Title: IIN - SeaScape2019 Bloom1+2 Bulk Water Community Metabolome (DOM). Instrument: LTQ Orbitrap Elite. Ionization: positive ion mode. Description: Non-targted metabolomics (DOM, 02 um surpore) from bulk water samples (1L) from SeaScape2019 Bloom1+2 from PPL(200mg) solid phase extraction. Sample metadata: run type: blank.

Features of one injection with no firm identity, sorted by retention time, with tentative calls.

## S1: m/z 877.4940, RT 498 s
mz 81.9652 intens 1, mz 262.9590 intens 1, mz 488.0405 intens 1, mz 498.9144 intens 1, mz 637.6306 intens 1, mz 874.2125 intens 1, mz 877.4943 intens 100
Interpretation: Ion formula probably C38H78NaO20+. This ion alone may not settle the call.

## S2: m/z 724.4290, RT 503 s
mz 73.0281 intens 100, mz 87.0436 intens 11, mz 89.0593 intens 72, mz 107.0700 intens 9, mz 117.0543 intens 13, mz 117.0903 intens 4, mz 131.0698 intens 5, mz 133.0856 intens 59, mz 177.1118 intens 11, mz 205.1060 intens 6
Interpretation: C31H66NO17+; most likely C31H62O17 as [M+NH4]+. No structure assigned. Class: Carboxylic acids and derivatives.
Assigned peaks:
- 73.0281 = C3H5O2+
- 87.0436 = C4H7O2+
- 89.0593 = C4H9O2+
- 107.0700 = C4H11O3+
- 117.0543 = C5H9O3+
- 117.0903 = C6H13O2+
- 131.0698 = C6H11O3+
- 133.0856 = C6H13O3+
- 177.1118 = C8H17O4+
- 205.1060 = C9H17O5+
Candidates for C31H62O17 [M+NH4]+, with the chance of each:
- O=C(O)CCOCCOCCOCCOCCOCCOCCOCCOCCOCCOCCOCCOCCOCCOCCO (0.15)
- O=COCCOCCOCCOCCOCCOCCOCCOCCOCCOCCOCCOCCOCCOCCOCCO (in silico) (0.10)
- COC(=O)COCCOCCOCCOCCOCCOCCOCCOCCOCCOCCOCCOCCOCCOCCO (0.08)
- not listed (0.67)

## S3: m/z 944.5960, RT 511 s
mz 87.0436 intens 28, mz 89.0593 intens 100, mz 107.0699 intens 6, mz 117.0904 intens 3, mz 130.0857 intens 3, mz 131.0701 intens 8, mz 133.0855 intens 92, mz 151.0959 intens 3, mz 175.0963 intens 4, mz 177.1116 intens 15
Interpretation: Ion formula probably C42H90NO21+.
Assigned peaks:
- 87.0436 = C4H7O2+
- 89.0593 = C4H9O2+
- 107.0699 = C4H11O3+
- 131.0701 = C6H11O3+
- 133.0855 = C6H13O3+
- 175.0963 = C8H15O4+
- 177.1116 = C8H17O4+

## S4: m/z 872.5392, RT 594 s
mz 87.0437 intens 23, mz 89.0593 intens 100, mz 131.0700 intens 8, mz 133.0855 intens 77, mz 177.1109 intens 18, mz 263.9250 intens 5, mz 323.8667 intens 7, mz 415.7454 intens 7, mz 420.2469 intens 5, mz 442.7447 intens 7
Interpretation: Tentatively OCCOCCOCCOCCOCCOCCOCCOCCOCCOCCOCCOCCOCCOCCOCCOCCOCCOCCOCCO or a related isomer (C38H78O20, [M+NH4]+).
Assigned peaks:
- 87.0437 = C4H7O2+
- 89.0593 = C4H9O2+
- 131.0700 = C6H11O3+
- 133.0855 = C6H13O3+
- 177.1109 = C8H17O4+
Candidates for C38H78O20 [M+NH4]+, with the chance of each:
- OCCOCCOCCOCCOCCOCCOCCOCCOCCOCCOCCOCCOCCOCCOCCOCCOCCOCCOCCO (0.41)
- not listed (0.59)

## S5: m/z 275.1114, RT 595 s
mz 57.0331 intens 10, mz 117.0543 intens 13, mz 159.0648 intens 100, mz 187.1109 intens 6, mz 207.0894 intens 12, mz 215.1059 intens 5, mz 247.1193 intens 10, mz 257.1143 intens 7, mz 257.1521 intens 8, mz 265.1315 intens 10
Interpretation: Ion formula probably C12H19O7+.
Assigned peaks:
- 57.0331 = C3H5O+
- 117.0543 = C5H9O3+ (C7H10O4 lost)
- 159.0648 = C7H11O4+ (C5H8O3 lost)
Candidates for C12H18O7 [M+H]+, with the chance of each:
- 2,3-diacetyloxypropyl 4-oxopentanoate, CC(=O)CCC(=O)OCC(COC(C)=O)OC(C)=O (0.09)
- CC(=O)CCC(=O)OC(COC(C)=O)COC(C)=O (in silico) (0.08)
- not listed (0.83)

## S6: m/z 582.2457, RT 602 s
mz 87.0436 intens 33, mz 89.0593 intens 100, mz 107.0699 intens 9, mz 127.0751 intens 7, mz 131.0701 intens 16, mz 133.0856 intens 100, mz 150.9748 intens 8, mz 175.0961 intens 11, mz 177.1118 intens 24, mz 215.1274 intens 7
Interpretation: Tentatively OCCOCCOCCOCCOCCOCCOCCOCCOCCOCCOCCBr or a related isomer (C22H45BrO11, [M+NH4]+).
Assigned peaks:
- 87.0436 = C4H7O2+
- 89.0593 = C4H9O2+
- 107.0699 = C4H11O3+
- 127.0751 = C7H11O2+
- 131.0701 = C6H11O3+
- 133.0856 = C6H13O3+
- 150.9748 = C4H8BrO+
- 175.0961 = C8H15O4+
- 177.1118 = C8H17O4+
- 215.1274 = C11H19O4+
Candidates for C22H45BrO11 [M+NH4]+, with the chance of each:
- OCCOCCOCCOCCOCCOCCOCCOCCOCCOCCOCCBr (0.40)
- not listed (0.60)

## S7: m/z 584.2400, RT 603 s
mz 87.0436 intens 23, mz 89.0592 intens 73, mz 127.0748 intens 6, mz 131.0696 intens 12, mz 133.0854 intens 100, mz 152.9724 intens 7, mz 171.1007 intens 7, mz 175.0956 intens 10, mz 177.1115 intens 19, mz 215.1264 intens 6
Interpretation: Fragments with one fitting formula: 171.1007 C9H15O3+, 133.0854 C6H13O3+, 131.0696 C6H11O3+, 127.0748 C7H11O2+, 89.0592 C4H9O2+, 87.0436 C4H7O2+. Possible markers: 133.0854 (polyethylene glycol unit), 89.0592 (polyethylene glycol unit). Candidate ion formulas, none certain: C30H38N3O7S+ (73% of fragment height). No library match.

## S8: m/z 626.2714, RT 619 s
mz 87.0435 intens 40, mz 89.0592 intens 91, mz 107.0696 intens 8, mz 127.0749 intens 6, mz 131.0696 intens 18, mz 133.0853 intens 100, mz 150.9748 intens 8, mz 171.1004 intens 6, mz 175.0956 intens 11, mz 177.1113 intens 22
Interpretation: Likely OCCOCCOCCOCCOCCOCCOCCOCCOCCOCCOCCOCCBr (C24H49BrO12, [M+NH4]+).
Assigned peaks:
- 87.0435 = C4H7O2+
- 89.0592 = C4H9O2+ from *CCOCCO
- 107.0696 = C4H11O3+ from *OCCOCCO
- 127.0749 = C7H11O2+
- 131.0696 = C6H11O3+
- 133.0853 = C6H13O3+ from *CCOCCOCCO
- 150.9748 = C4H8BrO+ from *CCOCCBr
- 171.1004 = C9H15O3+
- 175.0956 = C8H15O4+
- 177.1113 = C8H17O4+ from *CCOCCOCCOCCO
Candidates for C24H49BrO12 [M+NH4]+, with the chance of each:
- OCCOCCOCCOCCOCCOCCOCCOCCOCCOCCOCCOCCBr (0.74)
- not listed (0.26)

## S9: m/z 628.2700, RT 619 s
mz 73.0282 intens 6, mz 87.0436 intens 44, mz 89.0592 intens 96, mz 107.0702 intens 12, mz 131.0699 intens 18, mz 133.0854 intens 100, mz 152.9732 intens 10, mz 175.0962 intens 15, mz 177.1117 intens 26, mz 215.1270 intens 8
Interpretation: Fragments with one fitting formula: 133.0854 C6H13O3+, 131.0699 C6H11O3+, 107.0702 C4H11O3+, 89.0592 C4H9O2+, 87.0436 C4H7O2+, 73.0282 C3H5O2+. Possible markers: 133.0854 (polyethylene glycol unit), 89.0592 (polyethylene glycol unit). Candidate ion formulas, none certain: C26H47NO14P+ (92% of fragment height); C31H43NNaO11+ (88% of fragment height). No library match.

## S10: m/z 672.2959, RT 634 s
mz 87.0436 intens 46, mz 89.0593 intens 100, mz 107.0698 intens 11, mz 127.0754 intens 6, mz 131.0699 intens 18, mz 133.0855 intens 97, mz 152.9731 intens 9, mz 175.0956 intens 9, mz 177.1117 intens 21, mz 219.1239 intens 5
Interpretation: Fragments with one fitting formula: 133.0855 C6H13O3+, 131.0699 C6H11O3+, 127.0754 C7H11O2+, 107.0698 C4H11O3+, 89.0593 C4H9O2+, 87.0436 C4H7O2+. Possible markers: 133.0855 (polyethylene glycol unit), 89.0593 (polyethylene glycol unit). Candidate ion formulas, none certain: C28H51NO15P+ (88% of fragment height); C33H47NNaO12+ (87% of fragment height). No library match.

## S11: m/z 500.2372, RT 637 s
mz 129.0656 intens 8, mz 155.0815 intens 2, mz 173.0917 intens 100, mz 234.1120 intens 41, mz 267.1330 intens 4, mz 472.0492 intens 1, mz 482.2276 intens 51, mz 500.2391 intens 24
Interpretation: Ion formula probably C26H34N3O7+.
Assigned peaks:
- 129.0656 = C5H9N2O2+
- 173.0917 = C7H13N2O3+
- 234.1120 = C13H16NO3+
- 482.2276 = C26H32N3O6+ (H2O lost)
- 500.2391 = C26H34N3O7+ precursor

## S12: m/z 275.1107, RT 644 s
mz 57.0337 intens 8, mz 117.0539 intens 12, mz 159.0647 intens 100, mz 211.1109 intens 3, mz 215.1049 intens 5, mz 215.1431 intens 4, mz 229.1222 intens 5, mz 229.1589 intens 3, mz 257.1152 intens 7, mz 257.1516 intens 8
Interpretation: Ion formula probably C12H19O7+.
Assigned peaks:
- 57.0337 = C3H5O+
- 117.0539 = C5H9O3+ (C7H10O4 lost)
- 159.0647 = C7H11O4+ (C5H8O3 lost)
Candidates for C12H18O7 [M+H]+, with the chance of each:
- 2,3-diacetyloxypropyl 4-oxopentanoate, CC(=O)CCC(=O)OCC(COC(C)=O)OC(C)=O (0.09)
- CC(=O)CCC(=O)OC(COC(C)=O)COC(C)=O (in silico) (0.08)
- not listed (0.83)

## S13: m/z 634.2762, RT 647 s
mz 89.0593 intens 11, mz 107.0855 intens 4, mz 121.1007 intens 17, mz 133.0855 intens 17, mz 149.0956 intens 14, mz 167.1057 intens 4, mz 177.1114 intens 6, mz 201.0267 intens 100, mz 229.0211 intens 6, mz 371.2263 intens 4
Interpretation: Fragments with one fitting formula: 149.0956 C10H13O+, 133.0855 C6H13O3+, 121.1007 C9H13+, 89.0593 C4H9O2+. Possible markers: 133.0855 (polyethylene glycol unit). Candidate ion formulas, none certain: C31H44N3O9S+ (93% of fragment height). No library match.

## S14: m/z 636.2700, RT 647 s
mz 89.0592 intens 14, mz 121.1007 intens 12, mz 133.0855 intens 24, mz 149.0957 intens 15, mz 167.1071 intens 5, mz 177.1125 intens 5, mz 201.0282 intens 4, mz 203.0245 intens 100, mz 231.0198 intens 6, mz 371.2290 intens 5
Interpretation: Fragments with one fitting formula: 149.0957 C10H13O+, 133.0855 C6H13O3+, 121.1007 C9H13+, 89.0592 C4H9O2+. Possible markers: 133.0855 (polyethylene glycol unit). Formula: undetermined. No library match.

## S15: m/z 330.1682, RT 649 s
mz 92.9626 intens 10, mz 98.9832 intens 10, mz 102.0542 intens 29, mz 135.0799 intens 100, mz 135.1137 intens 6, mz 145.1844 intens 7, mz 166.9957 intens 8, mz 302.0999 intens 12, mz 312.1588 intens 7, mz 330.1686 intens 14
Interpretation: Composition C19H24NO4+; not identified further. A better scan would help confirm this.
Assigned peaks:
- 102.0542 = C4H8NO2+
- 135.0799 = C9H11O+ (C10H13NO3 lost)
- 312.1588 = C19H22NO3+ (H2O lost)
- 330.1686 = C19H24NO4+ precursor
Candidates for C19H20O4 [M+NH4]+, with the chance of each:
- [4-[2-(4-acetyloxyphenyl)propan-2-yl]phenyl] acetate, CC(=O)Oc1ccc(C(C)(C)c2ccc(OC(C)=O)cc2)cc1 (0.16)
- not listed (0.84)

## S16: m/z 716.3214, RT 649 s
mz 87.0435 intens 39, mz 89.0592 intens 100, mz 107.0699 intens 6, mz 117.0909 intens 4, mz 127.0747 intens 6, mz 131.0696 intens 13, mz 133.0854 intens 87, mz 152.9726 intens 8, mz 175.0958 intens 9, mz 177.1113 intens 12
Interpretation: Fragments with one fitting formula: 133.0854 C6H13O3+, 131.0696 C6H11O3+, 127.0747 C7H11O2+, 107.0699 C4H11O3+, 89.0592 C4H9O2+, 87.0435 C4H7O2+. Possible markers: 133.0854 (polyethylene glycol unit), 89.0592 (polyethylene glycol unit). Formula: undetermined. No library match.

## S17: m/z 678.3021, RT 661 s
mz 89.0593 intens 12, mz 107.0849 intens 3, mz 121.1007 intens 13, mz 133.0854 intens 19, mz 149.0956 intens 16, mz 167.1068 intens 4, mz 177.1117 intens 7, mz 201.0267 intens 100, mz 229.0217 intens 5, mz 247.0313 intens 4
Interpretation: Fragments with one fitting formula: 149.0956 C10H13O+, 133.0854 C6H13O3+, 121.1007 C9H13+, 89.0593 C4H9O2+. Possible markers: 133.0854 (polyethylene glycol unit). Formula: undetermined. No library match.

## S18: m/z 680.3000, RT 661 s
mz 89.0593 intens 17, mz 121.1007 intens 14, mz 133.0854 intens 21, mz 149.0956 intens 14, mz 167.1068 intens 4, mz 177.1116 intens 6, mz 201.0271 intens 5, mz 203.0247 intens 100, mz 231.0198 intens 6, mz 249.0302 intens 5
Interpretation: Fragments with one fitting formula: 149.0956 C10H13O+, 133.0854 C6H13O3+, 121.1007 C9H13+, 89.0593 C4H9O2+. Possible markers: 133.0854 (polyethylene glycol unit), 89.0593 (polyethylene glycol unit). Formula: undetermined. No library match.

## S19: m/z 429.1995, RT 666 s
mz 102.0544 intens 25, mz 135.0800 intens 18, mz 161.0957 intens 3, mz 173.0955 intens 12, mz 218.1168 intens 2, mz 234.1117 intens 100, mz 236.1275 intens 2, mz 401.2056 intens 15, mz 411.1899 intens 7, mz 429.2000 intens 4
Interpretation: C23H29N2O6+; most likely C23H28N2O6 as [M+H]+. No structure assigned.
Assigned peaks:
- 102.0544 = C4H8NO2+
- 135.0800 = C9H11O+
- 173.0955 = C12H13O+
- 234.1117 = C13H16NO3+ (C10H13NO3 lost)
- 401.2056 = C22H29N2O5+ (CO lost)
- 411.1899 = C23H27N2O5+ (H2O lost)
- 429.2000 = C23H29N2O6+ precursor
Candidates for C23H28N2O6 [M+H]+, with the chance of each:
- CC(C)(c1ccc(OCC(O)CNC=O)cc1)c1ccc(OCC2CNC(=O)O2)cc1 (in silico) (0.15)
- not listed (0.85)

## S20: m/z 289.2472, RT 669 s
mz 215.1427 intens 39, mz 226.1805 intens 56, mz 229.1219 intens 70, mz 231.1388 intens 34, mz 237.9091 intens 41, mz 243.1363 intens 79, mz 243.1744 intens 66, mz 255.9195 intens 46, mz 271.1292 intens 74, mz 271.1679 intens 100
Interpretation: Ion formula probably C15H33N2O3+. The call may need more than this one scan.

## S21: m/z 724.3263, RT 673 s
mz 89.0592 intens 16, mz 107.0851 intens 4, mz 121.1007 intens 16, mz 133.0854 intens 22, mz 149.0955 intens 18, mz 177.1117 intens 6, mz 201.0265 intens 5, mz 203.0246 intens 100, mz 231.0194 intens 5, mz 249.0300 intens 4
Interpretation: Fragments with one fitting formula: 149.0955 C10H13O+, 133.0854 C6H13O3+, 121.1007 C9H13+, 89.0592 C4H9O2+. Possible markers: 133.0854 (polyethylene glycol unit), 89.0592 (polyethylene glycol unit). Formula: undetermined. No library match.

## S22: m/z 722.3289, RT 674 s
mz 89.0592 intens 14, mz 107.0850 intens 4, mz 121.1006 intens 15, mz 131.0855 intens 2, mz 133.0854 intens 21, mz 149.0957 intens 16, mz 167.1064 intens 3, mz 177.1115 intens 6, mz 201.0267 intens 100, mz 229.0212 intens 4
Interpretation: Fragments with one fitting formula: 149.0957 C10H13O+, 133.0854 C6H13O3+, 121.1006 C9H13+, 89.0592 C4H9O2+. Possible markers: 133.0854 (polyethylene glycol unit). Formula: undetermined. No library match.

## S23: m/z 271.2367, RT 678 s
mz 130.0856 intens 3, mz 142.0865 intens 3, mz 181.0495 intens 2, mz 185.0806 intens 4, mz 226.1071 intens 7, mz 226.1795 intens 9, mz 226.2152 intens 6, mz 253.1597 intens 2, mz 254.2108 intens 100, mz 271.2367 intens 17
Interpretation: C15H31N2O2+; most likely C15H30N2O2 as [M+H]+. No structure assigned.
Assigned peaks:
- 226.1795 = C13H24NO2+ (C2H7N lost)
- 226.2152 = C14H28NO+ (CH3NO lost)
- 254.2108 = C15H28NO2+ (NH3 lost)
- 271.2367 = C15H31N2O2+ precursor

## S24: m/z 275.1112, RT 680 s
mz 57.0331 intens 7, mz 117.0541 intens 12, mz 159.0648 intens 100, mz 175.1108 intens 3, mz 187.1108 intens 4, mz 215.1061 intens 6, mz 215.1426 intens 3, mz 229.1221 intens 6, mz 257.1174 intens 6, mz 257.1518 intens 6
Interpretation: Ion formula probably C12H19O7+.
Assigned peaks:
- 57.0331 = C3H5O+
- 117.0541 = C5H9O3+ (C7H10O4 lost)
- 159.0648 = C7H11O4+ (C5H8O3 lost)
Candidates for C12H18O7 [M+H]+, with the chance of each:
- 2,3-diacetyloxypropyl 4-oxopentanoate, CC(=O)CCC(=O)OCC(COC(C)=O)OC(C)=O (0.09)
- CC(=O)CCC(=O)OC(COC(C)=O)COC(C)=O (in silico) (0.08)
- not listed (0.83)

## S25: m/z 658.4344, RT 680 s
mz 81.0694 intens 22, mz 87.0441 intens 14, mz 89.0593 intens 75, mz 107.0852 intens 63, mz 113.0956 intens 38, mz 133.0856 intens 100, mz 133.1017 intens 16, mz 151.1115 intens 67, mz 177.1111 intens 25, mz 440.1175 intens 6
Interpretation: Ion formula probably C31H64NO13+.
Assigned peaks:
- 81.0694 = C6H9+
- 87.0441 = C4H7O2+
- 89.0593 = C4H9O2+
- 107.0852 = C8H11+
- 113.0956 = C7H13O+
- 133.0856 = C6H13O3+
- 133.1017 = C10H13+
- 151.1115 = C10H15O+
- 177.1111 = C8H17O4+

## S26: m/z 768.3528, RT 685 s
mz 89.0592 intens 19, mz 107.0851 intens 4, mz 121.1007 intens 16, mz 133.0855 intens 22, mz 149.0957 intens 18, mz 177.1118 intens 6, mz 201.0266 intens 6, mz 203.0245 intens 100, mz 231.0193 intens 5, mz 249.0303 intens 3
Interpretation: Fragments with one fitting formula: 149.0957 C10H13O+, 133.0855 C6H13O3+, 121.1007 C9H13+, 89.0592 C4H9O2+. Possible markers: 133.0855 (polyethylene glycol unit), 89.0592 (polyethylene glycol unit). Formula: undetermined. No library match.

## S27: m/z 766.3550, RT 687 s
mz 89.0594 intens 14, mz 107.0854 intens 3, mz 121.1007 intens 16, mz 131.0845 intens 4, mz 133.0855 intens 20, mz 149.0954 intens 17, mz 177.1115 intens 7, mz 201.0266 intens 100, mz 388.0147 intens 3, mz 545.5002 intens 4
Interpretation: Fragments with one fitting formula: 149.0954 C10H13O+, 133.0855 C6H13O3+, 121.1007 C9H13+, 89.0594 C4H9O2+. Possible markers: 133.0855 (polyethylene glycol unit). Formula: undetermined. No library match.

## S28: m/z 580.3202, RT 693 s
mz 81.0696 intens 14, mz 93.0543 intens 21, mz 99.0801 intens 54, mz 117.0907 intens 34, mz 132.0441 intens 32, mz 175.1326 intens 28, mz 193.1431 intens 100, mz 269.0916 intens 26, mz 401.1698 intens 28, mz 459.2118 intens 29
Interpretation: Fragments with one fitting formula: 117.0907 C6H13O2+, 99.0801 C6H11O+, 93.0543 C3H9O3+, 81.0696 C6H9+. Formula: undetermined. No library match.

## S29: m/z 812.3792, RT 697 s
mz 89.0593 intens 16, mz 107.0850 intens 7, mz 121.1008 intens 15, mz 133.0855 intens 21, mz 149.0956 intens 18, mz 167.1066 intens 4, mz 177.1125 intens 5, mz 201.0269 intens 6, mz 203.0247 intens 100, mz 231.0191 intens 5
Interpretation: Fragments with one fitting formula: 149.0956 C10H13O+, 133.0855 C6H13O3+, 121.1008 C9H13+, 107.0850 C8H11+, 89.0593 C4H9O2+. Possible markers: 133.0855 (polyethylene glycol unit), 89.0593 (polyethylene glycol unit). Formula: undetermined. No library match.

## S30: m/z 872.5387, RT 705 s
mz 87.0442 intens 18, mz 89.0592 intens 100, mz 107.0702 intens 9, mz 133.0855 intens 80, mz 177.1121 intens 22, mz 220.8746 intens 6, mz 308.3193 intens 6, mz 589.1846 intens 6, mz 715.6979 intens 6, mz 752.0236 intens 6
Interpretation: Tentatively OCCOCCOCCOCCOCCOCCOCCOCCOCCOCCOCCOCCOCCOCCOCCOCCOCCOCCOCCO or a related isomer (C38H78O20, [M+NH4]+).
Assigned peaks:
- 87.0442 = C4H7O2+
- 89.0592 = C4H9O2+
- 107.0702 = C4H11O3+
- 133.0855 = C6H13O3+
- 177.1121 = C8H17O4+
Candidates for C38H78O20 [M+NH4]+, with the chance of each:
- OCCOCCOCCOCCOCCOCCOCCOCCOCCOCCOCCOCCOCCOCCOCCOCCOCCOCCOCCO (0.41)
- not listed (0.59)

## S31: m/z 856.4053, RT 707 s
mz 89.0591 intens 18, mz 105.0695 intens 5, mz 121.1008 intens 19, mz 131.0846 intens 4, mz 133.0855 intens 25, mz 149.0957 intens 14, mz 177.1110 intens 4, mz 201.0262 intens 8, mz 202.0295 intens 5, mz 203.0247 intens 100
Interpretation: Fragments with one fitting formula: 149.0957 C10H13O+, 133.0855 C6H13O3+, 121.1008 C9H13+, 89.0591 C4H9O2+. Possible markers: 133.0855 (polyethylene glycol unit), 89.0591 (polyethylene glycol unit). Formula: undetermined. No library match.

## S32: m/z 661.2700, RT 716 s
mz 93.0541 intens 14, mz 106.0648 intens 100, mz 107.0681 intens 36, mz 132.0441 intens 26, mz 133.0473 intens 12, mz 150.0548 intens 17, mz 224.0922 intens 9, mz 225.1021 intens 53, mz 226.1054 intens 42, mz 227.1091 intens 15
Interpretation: Fragments with one fitting formula: 106.0648 C7H8N+, 93.0541 C3H9O3+. Formula: undetermined. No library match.

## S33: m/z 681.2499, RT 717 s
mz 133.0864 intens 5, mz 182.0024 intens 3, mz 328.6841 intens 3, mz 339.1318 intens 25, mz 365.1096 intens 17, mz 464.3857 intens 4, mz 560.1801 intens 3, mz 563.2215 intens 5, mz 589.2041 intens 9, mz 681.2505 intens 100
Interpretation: C35H38N4NaO9+; most likely C35H38N4O9 as [M+Na]+. No structure assigned. This ion alone may not settle the call.
Assigned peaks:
- 339.1318 = C19H19N2O4+
- 365.1096 = C18H18N2NaO5+
- 560.1801 = C33H26N3O6+ (C2H12NNaO3 lost)
- 589.2041 = C32H30N4NaO6+ (C3H8O3 lost)
- 681.2505 = C35H38N4NaO9+ precursor

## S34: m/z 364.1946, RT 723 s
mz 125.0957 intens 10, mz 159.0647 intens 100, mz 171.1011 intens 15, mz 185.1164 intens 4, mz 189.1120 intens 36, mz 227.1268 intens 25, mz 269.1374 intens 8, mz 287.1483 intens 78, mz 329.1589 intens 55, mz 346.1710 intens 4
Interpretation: Ion formula probably C16H30NO8+.
Assigned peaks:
- 125.0957 = C8H13O+
- 159.0647 = C7H11O4+
- 171.1011 = C9H15O3+ (C7H15NO5 lost)
- 185.1164 = C10H17O3+ (C6H13NO5 lost)
- 189.1120 = C9H17O4+ (C7H13NO4 lost)
- 227.1268 = C12H19O4+ (C4H11NO4 lost)
- 269.1374 = C14H21O5+ (C2H9NO3 lost)
- 287.1483 = C14H23O6+ (C2H7NO2 lost)
- 329.1589 = C16H25O7+ (H2O + NH3 lost)
